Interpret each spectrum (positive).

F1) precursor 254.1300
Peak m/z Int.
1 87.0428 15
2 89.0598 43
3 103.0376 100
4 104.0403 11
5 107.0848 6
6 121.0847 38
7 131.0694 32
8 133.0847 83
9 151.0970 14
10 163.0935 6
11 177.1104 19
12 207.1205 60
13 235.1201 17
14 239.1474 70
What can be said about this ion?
Low-mass fragments fit 107.0848 C8H11+. RT = 2.2 min

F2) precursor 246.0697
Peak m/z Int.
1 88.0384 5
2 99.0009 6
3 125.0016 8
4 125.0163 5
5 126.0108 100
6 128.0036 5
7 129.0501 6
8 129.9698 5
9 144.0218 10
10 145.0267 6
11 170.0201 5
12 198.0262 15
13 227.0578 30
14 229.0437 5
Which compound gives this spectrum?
Ion formula probably C12H12N3OS+. This ion alone may not settle the call. RT = 0.8 min.
Peak assignments: 144.0218: C4H6N3OS+; 126.0108: C4H4N3S+; 125.0163: C5H5N2S+; 99.0009: C3H3N2S+

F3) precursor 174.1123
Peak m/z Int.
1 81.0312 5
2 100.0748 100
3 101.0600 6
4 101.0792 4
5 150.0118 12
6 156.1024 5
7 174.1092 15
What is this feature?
C8H16NO3+; most likely C8H15NO3 as [M+H]+. No structure assigned. A better scan would help confirm this. RT = 2.1 min.
Peak assignments: 101.0600: C5H9O2+ (C3H7NO lost); 100.0748: C5H10NO+ (C3H6O2 lost)

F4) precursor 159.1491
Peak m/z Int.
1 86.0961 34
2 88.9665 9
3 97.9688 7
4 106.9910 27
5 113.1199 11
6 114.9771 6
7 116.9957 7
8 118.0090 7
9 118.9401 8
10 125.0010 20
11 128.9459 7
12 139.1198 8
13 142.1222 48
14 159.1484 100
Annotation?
C8H19N2O+; most likely C8H18N2O as [M+H]+. No structure assigned. RT = 0.7 min

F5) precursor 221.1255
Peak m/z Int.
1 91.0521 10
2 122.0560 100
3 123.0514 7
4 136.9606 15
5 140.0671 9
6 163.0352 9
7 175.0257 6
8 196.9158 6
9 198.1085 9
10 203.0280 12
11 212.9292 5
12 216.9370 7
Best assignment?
Composition C10H18N2NaO2+; not identified further. A better scan would help confirm this. RT = 0.9 min.
Peak assignments: 140.0671: C5H11NNaO2+ (C5H7N lost); 123.0514: C4H8N2NaO+ (C6H10O lost); 122.0560: C5H9NNaO+ (C5H9NO lost)

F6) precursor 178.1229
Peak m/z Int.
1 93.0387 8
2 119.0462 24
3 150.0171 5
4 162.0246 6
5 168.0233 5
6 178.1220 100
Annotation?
Ion formula probably C11H16NO+. RT = 1.9 min

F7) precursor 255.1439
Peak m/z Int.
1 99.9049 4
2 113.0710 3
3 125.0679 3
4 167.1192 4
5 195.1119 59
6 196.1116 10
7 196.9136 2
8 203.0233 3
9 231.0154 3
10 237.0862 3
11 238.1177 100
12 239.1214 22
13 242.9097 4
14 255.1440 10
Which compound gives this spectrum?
Tentative formulas, best first: C11H19N4O3+ (score 0.91, explains 38%). The first would be C11H18N4O3 as [M+H]+. If C11H19N4O3+: peaks explained: 238.1177 C11H16N3O3+, 195.1119 C10H15N2O2+. RT = 1.9 min

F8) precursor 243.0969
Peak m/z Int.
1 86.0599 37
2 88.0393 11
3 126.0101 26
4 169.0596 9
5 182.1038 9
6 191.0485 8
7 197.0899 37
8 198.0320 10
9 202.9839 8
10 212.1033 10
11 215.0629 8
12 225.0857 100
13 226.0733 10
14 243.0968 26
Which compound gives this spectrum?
Ion formula probably C10H15N2O5+. RT = 0.7 min.
Peak assignments: 243.0968: precursor; 225.0857: C10H13N2O4+ (H2O lost); 197.0899: C9H13N2O3+ (CH2O2 lost); 169.0596: C7H9N2O3+ (C3H6O2 lost); 88.0393: C3H6NO2+; 86.0599: C4H8NO+

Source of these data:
Organism or sample type: Homo sapiens
Mass spectrometer: maXis impact HD
Extract: 90% ethanol-water
Material: stool (fecal swab)
Method: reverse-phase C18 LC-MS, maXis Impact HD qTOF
Project: American Gut Phase 1 - Metabolomics
Keywords: human, stool, fecal, metabolome
